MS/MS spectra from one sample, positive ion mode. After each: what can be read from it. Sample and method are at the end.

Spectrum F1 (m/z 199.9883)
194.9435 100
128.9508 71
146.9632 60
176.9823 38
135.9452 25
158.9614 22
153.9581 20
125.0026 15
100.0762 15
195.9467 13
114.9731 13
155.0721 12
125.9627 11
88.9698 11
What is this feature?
Likely inorganic or metal-containing ion. tR 82 s.

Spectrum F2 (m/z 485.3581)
485.3582 100 C26H49N2O6+ (precursor)
102.0917 73 C5H12NO+
184.1722 43
302.2019 10
385.2750 8 C25H37O3+
202.1087 6 C9H16NO4+
185.1751 4
103.0961 4
84.0818 4 C5H10N+
386.2763 3
140.0288 3
123.1181 2
361.7681 2
Identity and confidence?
Ion C26H49N2O6+, likely [M+H]+ of C26H48N2O6; structure open. This scan alone may not settle the call. tR 78 s.
Possible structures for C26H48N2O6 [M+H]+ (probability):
- CC1(C)CC(OC(=O)CCC(=O)OC2CC(C)(C)N(CCO)C(C)(C)C2)CC(C)(C)N1CCO (0.28)
- CCON1C(C)(C)CC(OC(=O)CCC(=O)OC2CC(C)(C)N(OCC)C(C)(C)C2)CC1(C)C (0.03)
- none of these (0.69)

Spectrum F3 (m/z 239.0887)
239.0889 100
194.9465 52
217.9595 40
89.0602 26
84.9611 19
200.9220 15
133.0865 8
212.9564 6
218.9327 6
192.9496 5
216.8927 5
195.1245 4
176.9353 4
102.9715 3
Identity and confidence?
Tentative composition C10H16NaO5+. This ion alone may not settle the call. Some main peaks are unassigned, so the spectrum may be mixed. tR 87 s.

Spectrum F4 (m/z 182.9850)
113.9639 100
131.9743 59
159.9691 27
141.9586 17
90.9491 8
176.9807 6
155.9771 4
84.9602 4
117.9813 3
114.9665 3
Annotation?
Likely inorganic or metal-containing ion. tR 86 s.

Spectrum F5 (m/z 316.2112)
316.2115 100 C16H30NO5+ (precursor)
216.1230 92 C10H18NO4+
159.0651 19 C7H11O4+
176.0917 17 C7H14NO4+
217.1259 14
115.0402 8 C5H7O3+
294.8693 4
85.0662 4
102.0924 3
293.8641 3
99.0449 3
Best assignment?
Tentatively COC(=O)CCC(=O)OCCN1C(C)(C)CC(O)CC1(C)C (C16H29NO5, [M+H]+). tR 85 s.
Possible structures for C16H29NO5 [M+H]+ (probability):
- COC(=O)CCC(=O)OCCN1C(C)(C)CC(O)CC1(C)C (0.64)
- C=C(CC(=O)OC)OOCCN1C(C)(C)CC(O)CC1(C)C (0.06)
- COC(=O)CCC(=O)OCCN1C(C)(C)CCC(O)C1(C)C (0.03)
- none of these (0.27)

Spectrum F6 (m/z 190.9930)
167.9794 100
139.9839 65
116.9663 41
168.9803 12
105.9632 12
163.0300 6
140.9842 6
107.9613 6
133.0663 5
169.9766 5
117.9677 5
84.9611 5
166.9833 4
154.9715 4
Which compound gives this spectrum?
Likely inorganic or metal-containing ion. tR 85 s.

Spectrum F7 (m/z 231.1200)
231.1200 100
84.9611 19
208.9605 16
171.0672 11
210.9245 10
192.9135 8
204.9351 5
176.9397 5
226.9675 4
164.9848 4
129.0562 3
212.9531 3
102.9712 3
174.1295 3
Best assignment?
Tentative composition C9H20NaO5+. This scan alone may not settle the call. tR 83 s.

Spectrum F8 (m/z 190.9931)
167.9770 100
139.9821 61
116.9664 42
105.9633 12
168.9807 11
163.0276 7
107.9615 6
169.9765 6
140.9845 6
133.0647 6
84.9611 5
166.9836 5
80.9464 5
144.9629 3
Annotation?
Likely inorganic or metal-containing ion. tR 79 s.

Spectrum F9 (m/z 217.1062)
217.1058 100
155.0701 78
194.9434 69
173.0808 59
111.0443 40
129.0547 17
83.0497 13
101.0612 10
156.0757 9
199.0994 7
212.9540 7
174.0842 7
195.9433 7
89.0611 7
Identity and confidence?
By mass alone: 89.0611 C4H9O2+. tR 86 s.

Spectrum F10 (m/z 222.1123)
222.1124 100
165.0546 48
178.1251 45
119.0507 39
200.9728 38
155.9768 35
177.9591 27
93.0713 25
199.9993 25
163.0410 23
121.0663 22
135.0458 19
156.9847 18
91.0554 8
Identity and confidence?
Ion formula C12H16NO3+; adduct and structure open. tR 79 s.

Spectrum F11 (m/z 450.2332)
155.0702 100 C8H11O3+
433.2063 81 C20H33O10+ (NH3 lost)
173.0808 22 C8H13O4+
217.1069 20 C10H17O5+
434.2191 19 C20H34O10+•
389.1857 11
156.0758 11
111.0454 11 C6H7O2+
127.0769 3
Identity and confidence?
Likely 1,4,7,14,17,20-hexaoxacyclohexacosane-8,13,21,26-tetrone, O=C1CCCCC(=O)OCCOCCOC(=O)CCCCC(=O)OCCOCCO1 (C20H32O10, [M+NH4]+). Class: Carboxylic acids and derivatives. tR 80 s.
Possible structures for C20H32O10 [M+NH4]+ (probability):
- 1,4,7,14,17,20-hexaoxacyclohexacosane-8,13,21,26-tetrone, O=C1CCCCC(=O)OCCOCCOC(=O)CCCCC(=O)OCCOCCO1 (0.72)
- none of these (0.28)

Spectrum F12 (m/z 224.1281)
224.1279 100 C12H18NO3+ (precursor)
165.0546 40 C9H9O3+ (C3H9N lost)
93.0703 31 C7H9+
155.9747 30
200.9750 23
121.0651 21 C8H9O+
177.9590 15
220.9093 12
184.9720 11
79.0555 10 C6H7+
91.0555 4 C7H7+
201.9753 4
103.0763 4 C5H11O2+
137.9650 4
What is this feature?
Tentative composition C12H18NO3+. This scan alone may not settle the call. tR 84 s.

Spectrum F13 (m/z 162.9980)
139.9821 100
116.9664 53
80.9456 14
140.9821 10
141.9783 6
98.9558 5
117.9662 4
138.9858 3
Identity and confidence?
Likely inorganic or metal-containing ion. tR 82 s.

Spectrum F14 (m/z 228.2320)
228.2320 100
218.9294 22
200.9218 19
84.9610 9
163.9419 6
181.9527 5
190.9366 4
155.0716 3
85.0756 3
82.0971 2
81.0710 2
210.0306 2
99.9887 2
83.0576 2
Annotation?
Likely inorganic or metal-containing ion. tR 80 s.

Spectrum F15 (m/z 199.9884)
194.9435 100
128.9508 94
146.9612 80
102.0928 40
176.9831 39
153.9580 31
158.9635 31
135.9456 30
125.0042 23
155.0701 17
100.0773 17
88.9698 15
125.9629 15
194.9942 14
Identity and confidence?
Likely inorganic or metal-containing ion. tR 88 s.

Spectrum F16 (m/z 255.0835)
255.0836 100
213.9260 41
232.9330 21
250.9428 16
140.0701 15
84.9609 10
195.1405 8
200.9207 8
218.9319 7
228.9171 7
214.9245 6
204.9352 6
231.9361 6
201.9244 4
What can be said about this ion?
Tentative composition C10H16NaO6+. This ion alone may not settle the call. tR 84 s.

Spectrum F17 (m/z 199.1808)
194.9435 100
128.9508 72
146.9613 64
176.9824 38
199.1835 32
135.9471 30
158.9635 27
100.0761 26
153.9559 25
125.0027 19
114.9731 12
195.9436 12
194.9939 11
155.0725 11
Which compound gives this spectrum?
Tentative composition C11H23N2O+. This spectrum alone may not be enough to confirm it. Some main peaks are unassigned, so the spectrum may be mixed. tR 82 s.

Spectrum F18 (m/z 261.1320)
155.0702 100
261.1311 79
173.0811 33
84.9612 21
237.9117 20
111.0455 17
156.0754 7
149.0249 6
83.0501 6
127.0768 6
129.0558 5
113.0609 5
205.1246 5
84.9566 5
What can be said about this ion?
Likely magnesium adduct ion: MgC12H19N3O2+. tR 79 s.

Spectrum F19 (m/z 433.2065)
155.0702 100 C8H11O3+
433.2065 39 C20H33O10+ (precursor)
173.0808 23 C8H13O4+
217.1068 15 C10H17O5+
111.0443 14 C6H7O2+
156.0738 10
389.1801 9 C18H29O9+ (C2H4O lost)
83.0497 6 C5H7O+
129.0548 5 C6H9O3+
127.0755 4 C7H11O2+
What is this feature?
Tentatively 1,4,7,14,17,20-hexaoxacyclohexacosane-8,13,21,26-tetrone, O=C1CCCCC(=O)OCCOCCOC(=O)CCCCC(=O)OCCOCCO1 (C20H32O10, [M+H]+). tR 83 s.
Possible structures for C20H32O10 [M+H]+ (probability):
- 1,4,7,14,17,20-hexaoxacyclohexacosane-8,13,21,26-tetrone, O=C1CCCCC(=O)OCCOCCOC(=O)CCCCC(=O)OCCOCCO1 (0.67)
- none of these (0.33)

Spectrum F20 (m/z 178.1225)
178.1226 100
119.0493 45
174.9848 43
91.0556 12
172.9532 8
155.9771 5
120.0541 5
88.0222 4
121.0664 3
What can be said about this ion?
Ion formula C11H16NO+; adduct and structure open. tR 83 s.

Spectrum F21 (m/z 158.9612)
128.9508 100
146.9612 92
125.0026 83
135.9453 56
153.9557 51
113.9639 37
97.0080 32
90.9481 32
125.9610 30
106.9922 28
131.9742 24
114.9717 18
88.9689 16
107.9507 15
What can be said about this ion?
Likely inorganic or metal-containing ion. tR 84 s.

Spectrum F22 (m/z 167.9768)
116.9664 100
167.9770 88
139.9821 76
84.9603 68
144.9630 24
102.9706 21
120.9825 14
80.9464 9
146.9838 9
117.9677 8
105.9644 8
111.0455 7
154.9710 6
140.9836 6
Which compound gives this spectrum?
Likely inorganic or metal-containing ion. tR 81 s.

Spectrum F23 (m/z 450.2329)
433.2065 100 C20H33O10+ (NH3 lost)
155.0701 95 C8H11O3+
434.2108 28
173.0808 20 C8H13O4+
217.1100 16 C13H15NO2+•
156.0760 13
389.1880 10
111.0453 10 C6H7O2+
Annotation?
Likely 1,4,7,14,17,20-hexaoxacyclohexacosane-8,13,21,26-tetrone, O=C1CCCCC(=O)OCCOCCOC(=O)CCCCC(=O)OCCOCCO1 (C20H32O10, [M+NH4]+). tR 86 s.
Possible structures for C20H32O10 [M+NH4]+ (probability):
- 1,4,7,14,17,20-hexaoxacyclohexacosane-8,13,21,26-tetrone, O=C1CCCCC(=O)OCCOCCOC(=O)CCCCC(=O)OCCOCCO1 (0.73)
- none of these (0.27)

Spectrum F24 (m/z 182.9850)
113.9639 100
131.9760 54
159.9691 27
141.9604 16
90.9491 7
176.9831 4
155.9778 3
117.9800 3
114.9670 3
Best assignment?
Likely inorganic or metal-containing ion. tR 80 s.

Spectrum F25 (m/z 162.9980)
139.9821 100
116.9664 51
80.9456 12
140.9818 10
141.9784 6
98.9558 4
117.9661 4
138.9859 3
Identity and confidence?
Likely inorganic or metal-containing ion. tR 87 s.

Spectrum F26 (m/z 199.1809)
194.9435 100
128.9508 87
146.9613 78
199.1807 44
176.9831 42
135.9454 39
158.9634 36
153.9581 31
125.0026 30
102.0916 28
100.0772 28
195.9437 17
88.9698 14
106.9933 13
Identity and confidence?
Tentative composition C11H23N2O+. This spectrum alone may not be enough to confirm it. Some main peaks are unassigned, so the spectrum may be mixed. tR 88 s.

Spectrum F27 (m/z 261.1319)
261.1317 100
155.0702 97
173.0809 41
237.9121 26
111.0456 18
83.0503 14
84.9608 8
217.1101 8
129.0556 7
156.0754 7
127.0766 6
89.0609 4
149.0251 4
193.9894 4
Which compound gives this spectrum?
Likely magnesium adduct ion: MgC12H19N3O2+. tR 85 s.

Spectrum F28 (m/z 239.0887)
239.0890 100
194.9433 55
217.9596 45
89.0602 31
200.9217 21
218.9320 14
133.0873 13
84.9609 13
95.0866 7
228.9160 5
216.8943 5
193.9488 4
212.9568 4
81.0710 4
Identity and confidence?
Tentative composition C10H16NaO5+. This ion alone may not settle the call. Some main peaks are unassigned, so the spectrum may be mixed. tR 81 s.

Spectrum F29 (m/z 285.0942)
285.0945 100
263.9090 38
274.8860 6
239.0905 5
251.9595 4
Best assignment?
Tentative composition C11H18NaO7+. This ion alone may not settle the call. tR 84 s.

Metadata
Sample origin: Homo sapiens
Acquired on: Q Exactive
Study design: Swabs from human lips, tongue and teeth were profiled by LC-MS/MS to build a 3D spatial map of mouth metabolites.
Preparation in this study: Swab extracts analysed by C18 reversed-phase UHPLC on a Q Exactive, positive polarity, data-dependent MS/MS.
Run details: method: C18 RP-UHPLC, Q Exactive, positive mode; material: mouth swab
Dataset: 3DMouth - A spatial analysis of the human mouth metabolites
